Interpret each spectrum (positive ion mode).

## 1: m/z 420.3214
- big peaks, over 40%: 110.0711 [C5H8N3+],156.0766 [C6H10N3O2+],420.3215 [precursor]
- small peaks, up to 10%: 93.0419,109.1001 [C8H13+],111.0728,144.1021 [C7H14NO2+],165.0902 [C10H13O2+],374.3170 [C23H40N3O+],402.3104 [C24H40N3O2+]
Result: A weak lead: FA 18:1 amide of histidine, C24H41N3O3, [M+H]+. It comes off at 6.7 min.

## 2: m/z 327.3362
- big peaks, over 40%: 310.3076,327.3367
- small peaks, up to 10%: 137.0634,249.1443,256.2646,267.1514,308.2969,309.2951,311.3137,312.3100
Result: The ion is C20H43N2O+. A better scan would help confirm this. It comes off at 6.6 min.

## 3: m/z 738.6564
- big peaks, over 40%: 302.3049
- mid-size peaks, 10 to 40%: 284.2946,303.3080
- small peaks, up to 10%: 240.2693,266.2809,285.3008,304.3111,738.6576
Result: Tentative formulas, best first: C45H88NO6+ 0.22. It comes off at 6.5 min.

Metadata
Organism or sample type: Homo sapiens
Acquired on: maXis
Study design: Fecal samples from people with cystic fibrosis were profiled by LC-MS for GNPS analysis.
This injection: clinical group: cystic fibrosis; material: feces
Project: CF Fecal study
MassIVE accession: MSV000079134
